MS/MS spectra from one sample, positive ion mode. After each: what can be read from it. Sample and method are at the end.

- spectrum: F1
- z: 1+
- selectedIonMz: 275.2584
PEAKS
- 195.138,33
- 149.132,38
- 135.117,76 C10H15+
- 133.101,42
- 121.101,67 C9H13+
- 119.086,41
- 109.102,41 C8H13+
- 108.074,38
- 107.071,755 C4H11O3+
- 105.070,32
- 95.086,70 C7H11+
- 93.070,67 C7H9+
- 90.064,49
- 90.055,32
- 89.060,1000
- 85.102,283 C6H13+
- 83.086,36
- 81.071,58 C6H9+
$$$$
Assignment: Likely 2-(2-dodecoxyethoxy)ethanol, CCCCCCCCCCCCOCCOCCO or a close isomer (C16H34O3, [M+H]+). Likely class: Organooxygen compounds. (p = 0.72). Observed at 5.2 min.
Chance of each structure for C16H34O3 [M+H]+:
- 2-(2-dodecoxyethoxy)ethanol, CCCCCCCCCCCCOCCOCCO (72%)
- other (28%)

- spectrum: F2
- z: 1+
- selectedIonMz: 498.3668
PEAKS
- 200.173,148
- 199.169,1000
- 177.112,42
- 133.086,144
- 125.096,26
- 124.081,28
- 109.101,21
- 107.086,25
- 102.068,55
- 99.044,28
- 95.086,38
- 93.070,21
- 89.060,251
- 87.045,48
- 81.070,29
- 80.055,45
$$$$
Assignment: Small ions: 89.060 C4H9O2+. Observed at 5.1 min.

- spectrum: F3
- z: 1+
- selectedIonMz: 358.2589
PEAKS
- 226.216,1000 C14H28NO+
- 211.206,21
- 149.064,41
- 148.060,582 C5H10NO4+
- 131.053,37
- 130.050,583 C5H8NO3+
- 109.102,36
- 107.071,75 C4H11O3+
- 102.055,188 C4H8NO2+
- 97.102,30
- 95.086,62 C7H11+
- 89.060,38
- 85.102,29
- 84.045,256 C4H6NO+
- 83.086,25
- 81.071,40
$$$$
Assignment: Likely 2-(tetradecanoylamino)pentanedioic acid, CCCCCCCCCCCCCC(=O)NC(CCC(=O)O)C(=O)O or a close isomer (C19H35NO5, [M+H]+). Likely class: Carboxylic acids and derivatives. (p = 0.80). Observed at 5.2 min.
Chance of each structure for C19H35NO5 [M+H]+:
- 2-(tetradecanoylamino)pentanedioic acid, CCCCCCCCCCCCCC(=O)NC(CCC(=O)O)C(=O)O (80%)
- other (20%)

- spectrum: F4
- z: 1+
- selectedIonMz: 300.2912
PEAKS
- 300.289,60 C18H38NO2+ precursor
- 283.283,253
- 282.279,1000 C18H36NO+ (H2O lost)
- 264.268,98 C18H34N+ (2 H2O lost)
- 252.268,134 C17H34N+ (CH4O2 lost)
- 240.232,88 C15H30NO+ (C3H8O lost)
- 226.216,491 C14H28NO+ (C4H10O lost)
- 135.117,45 C10H15+
- 121.101,54 C9H13+
- 117.055,53
- 109.102,85 C8H13+
- 107.086,65 C8H11+
- 97.102,63 C7H13+
- 95.086,146 C7H11+
- 93.070,55 C7H9+
- 83.086,89 C6H11+
- 81.070,108 C6H9+
- 79.055,44 C6H7+
$$$$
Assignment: Ion formula probably C18H38NO2+. This scan alone may not settle the call. (p = 0.74). Observed at 5.1 min.

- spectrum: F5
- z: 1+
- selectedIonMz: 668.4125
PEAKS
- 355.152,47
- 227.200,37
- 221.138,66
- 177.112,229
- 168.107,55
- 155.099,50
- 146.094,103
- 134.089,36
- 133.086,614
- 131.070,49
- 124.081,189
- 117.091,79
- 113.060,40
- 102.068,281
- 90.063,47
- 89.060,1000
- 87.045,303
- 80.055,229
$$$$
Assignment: Small ions: 117.091 C6H13O2+, 89.060 C4H9O2+, 87.045 C4H7O2+. Tentative formulas, best first: C32H63NO11P+ (82% of fragment height). Observed at 5.1 min.

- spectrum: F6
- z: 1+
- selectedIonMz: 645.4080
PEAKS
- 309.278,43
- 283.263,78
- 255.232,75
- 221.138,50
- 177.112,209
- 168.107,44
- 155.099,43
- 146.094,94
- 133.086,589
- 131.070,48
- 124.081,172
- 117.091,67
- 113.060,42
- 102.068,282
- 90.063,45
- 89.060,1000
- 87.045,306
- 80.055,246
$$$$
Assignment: Small ions: 117.091 C6H13O2+, 89.060 C4H9O2+, 87.045 C4H7O2+. Observed at 5.1 min.

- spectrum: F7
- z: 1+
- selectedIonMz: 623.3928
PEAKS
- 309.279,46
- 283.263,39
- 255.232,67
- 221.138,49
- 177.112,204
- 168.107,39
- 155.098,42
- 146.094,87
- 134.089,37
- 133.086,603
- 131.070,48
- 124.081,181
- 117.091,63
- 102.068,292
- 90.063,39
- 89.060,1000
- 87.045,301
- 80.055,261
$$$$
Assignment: Small ions: 117.091 C6H13O2+, 89.060 C4H9O2+, 87.045 C4H7O2+. Observed at 5.1 min.

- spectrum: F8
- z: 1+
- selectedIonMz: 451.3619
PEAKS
- 283.175,36
- 177.112,96
- 134.089,32
- 133.086,407
- 117.091,28
- 111.117,22
- 99.117,23
- 97.102,31
- 90.064,48
- 89.060,1000
- 87.045,27
- 85.102,167 C6H13+
$$$$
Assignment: [M+H]+ of C24H50O7; a weak lead is Hexaethylene glycol monododecyl ether, CCCCCCCCCCCCOCCOCCOCCOCCOCCOCCO or something close to it. Likely class: Organooxygen compounds. (p = 0.57). Observed at 5.3 min.
Chance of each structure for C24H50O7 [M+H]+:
- Hexaethylene glycol monododecyl ether, CCCCCCCCCCCCOCCOCCOCCOCCOCCOCCO (57%)
- other (43%)

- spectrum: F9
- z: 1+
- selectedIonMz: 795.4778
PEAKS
- 284.266,80
- 283.263,395 C18H35O2+
- 257.247,32
- 221.138,42 C10H21O5+
- 177.112,174
- 146.094,33
- 134.089,37
- 133.086,553
- 131.070,45 C6H11O3+
- 124.081,51
- 117.091,103 C6H13O2+
- 102.068,89
- 97.102,28
- 90.063,44
- 89.060,1000 C4H9O2+
- 87.045,206 C4H7O2+
- 85.102,101 C6H13+
- 80.055,81
$$$$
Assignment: Ion formula probably C36H75O16S+. (p = 0.84). Observed at 5.4 min.

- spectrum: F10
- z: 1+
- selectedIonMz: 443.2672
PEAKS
- 364.313,89
- 363.310,327 C20H43O5+ (SO3 lost)
- 257.247,33
- 196.126,36
- 195.123,369 C8H19O5+
- 177.112,102
- 151.096,60 C6H15O4+
- 134.089,33
- 133.086,410
- 107.071,66 C4H11O3+
- 99.117,22
- 97.102,30
- 90.063,49
- 89.060,1000 C4H9O2+
- 85.102,159 C6H13+
$$$$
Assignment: Likely CCCCCCCCCCCCOCCOCCOCCOCCOS(=O)(=O)O or a close isomer (C20H42O8S, [M+H]+). Likely class: Organic sulfuric acids and derivatives. (p = 0.73). Observed at 5.2 min.
Chance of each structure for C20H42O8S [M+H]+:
- CCCCCCCCCCCCOCCOCCOCCOCCOS(=O)(=O)O (73%)
- other (27%)

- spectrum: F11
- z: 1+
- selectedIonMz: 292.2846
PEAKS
- 275.258,177 C16H35O3+ (NH3 lost)
- 275.201,230
- 223.076,111
- 151.112,219
- 149.096,116
- 135.117,89 C10H15+
- 133.101,98
- 121.101,84 C9H13+
- 109.101,98 C8H13+
- 107.071,1000 C4H11O3+
- 105.070,83
- 99.081,87 C6H11O+
- 95.086,156 C7H11+
- 95.050,120
- 93.070,114 C7H9+
- 89.060,720
- 85.102,182 C6H13+
- 81.071,153 C6H9+
$$$$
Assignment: Ion formula probably C16H38NO3+. Another ion of the same compound would help confirm this. (p = 0.86). Observed at 5.2 min.

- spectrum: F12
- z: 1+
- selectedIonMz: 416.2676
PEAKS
- 320.287,212
- 319.284,861 C18H39O4+ (H3NO3S lost)
- 257.247,43 C16H33O2+
- 152.100,69
- 151.096,950 C6H15O4+
- 134.089,23
- 133.086,338
- 107.071,53 C4H11O3+
- 99.117,23
- 97.102,21
- 90.064,50
- 89.060,1000 C4H9O2+
- 85.102,146 C6H13+
$$$$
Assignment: Likely 2-[2-(2-dodecoxyethoxy)ethoxy]ethyl hydrogen sulfate, CCCCCCCCCCCCOCCOCCOCCOS(=O)(=O)O or a close isomer (C18H38O7S, [M+NH4]+). Likely class: Organic sulfuric acids and derivatives. (p = 0.70). Observed at 5.2 min.
Chance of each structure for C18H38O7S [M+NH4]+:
- 2-[2-(2-dodecoxyethoxy)ethoxy]ethyl hydrogen sulfate, CCCCCCCCCCCCOCCOCCOCCOS(=O)(=O)O (70%)
- other (30%)

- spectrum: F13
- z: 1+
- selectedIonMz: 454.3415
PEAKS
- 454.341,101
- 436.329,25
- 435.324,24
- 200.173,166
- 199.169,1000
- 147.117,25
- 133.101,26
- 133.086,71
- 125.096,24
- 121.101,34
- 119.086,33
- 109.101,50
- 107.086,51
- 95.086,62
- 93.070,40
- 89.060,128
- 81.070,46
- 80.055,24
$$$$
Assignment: Ion formula probably C30H45O3+. The selected precursor is its M+1 isotope peak. (p = 0.54). Observed at 5.1 min.

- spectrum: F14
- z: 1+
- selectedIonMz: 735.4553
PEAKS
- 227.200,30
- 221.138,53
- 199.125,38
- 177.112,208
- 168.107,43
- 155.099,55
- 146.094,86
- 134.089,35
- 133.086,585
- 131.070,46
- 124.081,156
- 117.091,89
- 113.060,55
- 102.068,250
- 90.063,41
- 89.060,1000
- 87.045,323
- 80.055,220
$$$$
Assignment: Small ions: 117.091 C6H13O2+, 113.060 C6H9O2+, 89.060 C4H9O2+, 87.045 C4H7O2+. Observed at 5.1 min.

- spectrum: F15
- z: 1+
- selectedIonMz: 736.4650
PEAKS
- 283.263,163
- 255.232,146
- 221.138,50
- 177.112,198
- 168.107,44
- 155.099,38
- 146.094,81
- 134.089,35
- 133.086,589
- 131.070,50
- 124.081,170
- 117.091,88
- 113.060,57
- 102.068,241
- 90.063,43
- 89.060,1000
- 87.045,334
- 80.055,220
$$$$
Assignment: Small ions: 117.091 C6H13O2+, 113.060 C6H9O2+, 89.060 C4H9O2+, 87.045 C4H7O2+. Observed at 5.2 min.

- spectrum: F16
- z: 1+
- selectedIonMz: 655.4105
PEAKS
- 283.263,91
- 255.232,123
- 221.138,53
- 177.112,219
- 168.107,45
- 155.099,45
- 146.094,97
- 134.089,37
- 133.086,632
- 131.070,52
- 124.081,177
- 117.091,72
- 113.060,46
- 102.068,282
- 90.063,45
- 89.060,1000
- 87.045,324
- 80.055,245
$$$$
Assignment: Small ions: 131.070 C6H11O3+, 117.091 C6H13O2+, 89.060 C4H9O2+, 87.045 C4H7O2+. Observed at 5.2 min.

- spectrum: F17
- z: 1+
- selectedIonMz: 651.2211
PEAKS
- 338.108,208
- 337.104,1000 C18H18NaO5+
- 177.112,37
- 133.086,115
- 124.081,35
- 102.068,55
- 89.060,198
- 87.045,57 C4H7O2+
- 80.055,47
$$$$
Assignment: Ion formula probably C36H36NaO10+. (p = 0.83). Observed at 5.1 min.

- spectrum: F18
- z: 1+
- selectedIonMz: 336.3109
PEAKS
- 320.288,54
- 319.284,207 C18H39O4+ (NH3 lost)
- 152.100,54
- 151.097,651 C6H15O4+
- 134.089,26
- 133.086,294
- 107.071,57 C4H11O3+
- 99.117,24
- 97.102,23
- 90.064,52
- 89.060,1000
- 85.102,164 C6H13+
$$$$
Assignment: Likely Triethylene Glycol Monododecyl Ether, CCCCCCCCCCCCOCCOCCOCCO or a close isomer (C18H38O4, [M+NH4]+). Likely class: Organooxygen compounds. (p = 0.72). Observed at 5.2 min.
Chance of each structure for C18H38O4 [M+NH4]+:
- Triethylene Glycol Monododecyl Ether, CCCCCCCCCCCCOCCOCCOCCO (72%)
- 2-[2-[2-(10-methylundecoxy)ethoxy]ethoxy]ethanol, CC(C)CCCCCCCCCOCCOCCOCCO (6%)
- 2-[2-[2-(3-methylundecoxy)ethoxy]ethoxy]ethanol, CCCCCCCCC(C)CCOCCOCCOCCO (5%)
- 2-[2-[2-(9-methylundecoxy)ethoxy]ethoxy]ethanol, CCC(C)CCCCCCCCOCCOCCOCCO (4%)
- 2-[2-[2-(5-methylundecoxy)ethoxy]ethoxy]ethanol, CCCCCCC(C)CCCCOCCOCCOCCO (3%)
- other (10%)

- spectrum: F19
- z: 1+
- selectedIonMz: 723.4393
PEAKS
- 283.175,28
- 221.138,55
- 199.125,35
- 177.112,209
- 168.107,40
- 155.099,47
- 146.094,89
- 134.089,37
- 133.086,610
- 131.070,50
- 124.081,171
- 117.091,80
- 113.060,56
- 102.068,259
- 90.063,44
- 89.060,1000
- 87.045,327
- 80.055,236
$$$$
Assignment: Small ions: 131.070 C6H11O3+, 117.091 C6H13O2+, 113.060 C6H9O2+, 89.060 C4H9O2+, 87.045 C4H7O2+. Observed at 5.1 min.

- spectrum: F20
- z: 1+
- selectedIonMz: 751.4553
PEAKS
- 284.266,101
- 283.263,517 C18H35O2+
- 257.247,29
- 221.138,39
- 177.112,190
- 146.094,40
- 134.089,38
- 133.086,580
- 131.070,47 C6H11O3+
- 124.081,71
- 117.091,93 C6H13O2+
- 113.060,31
- 102.068,105
- 90.063,43
- 89.060,1000 C4H9O2+
- 87.045,221 C4H7O2+
- 85.102,91 C6H13+
- 80.055,86
$$$$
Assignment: [M+H]+ of C34H70O15S; a weak lead is CCCCCCCCCCCCOCCOCCOCCOCCOCCOCCOCCOCCOCCOCCOCCOS(=O)(=O)O or something close to it. (p = 0.51). Observed at 5.4 min.
Chance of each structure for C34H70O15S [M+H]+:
- CCCCCCCCCCCCOCCOCCOCCOCCOCCOCCOCCOCCOCCOCCOCCOS(=O)(=O)O (38%)
- other (62%)

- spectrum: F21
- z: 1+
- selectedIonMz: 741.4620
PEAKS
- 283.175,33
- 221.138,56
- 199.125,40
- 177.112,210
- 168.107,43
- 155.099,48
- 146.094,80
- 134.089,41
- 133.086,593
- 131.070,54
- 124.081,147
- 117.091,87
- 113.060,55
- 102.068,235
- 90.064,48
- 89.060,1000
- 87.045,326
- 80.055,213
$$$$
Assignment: Small ions: 131.070 C6H11O3+, 117.091 C6H13O2+, 113.060 C6H9O2+, 89.060 C4H9O2+, 87.045 C4H7O2+. Observed at 5.1 min.

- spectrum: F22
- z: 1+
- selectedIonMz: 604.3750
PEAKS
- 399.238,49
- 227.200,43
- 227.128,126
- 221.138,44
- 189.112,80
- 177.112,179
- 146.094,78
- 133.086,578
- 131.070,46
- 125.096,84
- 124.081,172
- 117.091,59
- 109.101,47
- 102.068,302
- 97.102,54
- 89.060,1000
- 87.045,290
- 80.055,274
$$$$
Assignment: Small ions: 125.096 C8H13O+, 117.091 C6H13O2+, 97.102 C7H13+, 89.060 C4H9O2+, 87.045 C4H7O2+. Observed at 5.1 min.

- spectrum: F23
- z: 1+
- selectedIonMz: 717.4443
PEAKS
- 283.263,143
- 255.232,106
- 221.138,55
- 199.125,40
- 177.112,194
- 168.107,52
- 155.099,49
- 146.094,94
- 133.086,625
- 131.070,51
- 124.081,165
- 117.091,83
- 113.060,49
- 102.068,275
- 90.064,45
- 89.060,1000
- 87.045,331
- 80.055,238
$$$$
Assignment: Small ions: 131.070 C6H11O3+, 117.091 C6H13O2+, 89.060 C4H9O2+, 87.045 C4H7O2+. Observed at 5.2 min.

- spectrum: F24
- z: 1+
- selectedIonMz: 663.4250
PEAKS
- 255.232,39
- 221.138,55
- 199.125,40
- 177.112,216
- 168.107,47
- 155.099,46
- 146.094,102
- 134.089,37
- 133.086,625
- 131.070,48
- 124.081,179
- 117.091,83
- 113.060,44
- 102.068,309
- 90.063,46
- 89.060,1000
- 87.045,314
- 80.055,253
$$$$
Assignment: Small ions: 117.091 C6H13O2+, 89.060 C4H9O2+, 87.045 C4H7O2+. Observed at 5.1 min.

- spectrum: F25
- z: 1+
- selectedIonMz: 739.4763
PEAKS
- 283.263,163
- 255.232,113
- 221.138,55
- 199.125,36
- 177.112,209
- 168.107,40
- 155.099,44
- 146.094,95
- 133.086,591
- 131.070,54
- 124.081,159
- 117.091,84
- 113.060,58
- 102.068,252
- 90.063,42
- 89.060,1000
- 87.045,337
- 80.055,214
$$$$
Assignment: Small ions: 131.070 C6H11O3+, 117.091 C6H13O2+, 113.060 C6H9O2+, 89.060 C4H9O2+, 87.045 C4H7O2+. Tentative formulas, best first: C37H72O12P+ (81% of fragment height). Observed at 5.2 min.

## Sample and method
Species named by the depositors: Homo sapiens
Mass spectrometer: Q Exactive
Preparation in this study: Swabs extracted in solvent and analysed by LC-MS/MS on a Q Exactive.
Study design: Swabs were taken from the skin of three volunteers and from surfaces of a car to map the chemistry of human habitats. The design compares body sites and car surfaces, with blanks as controls.
This injection: material: car surface swab; area: driver
Project: MS Group 3 through 3
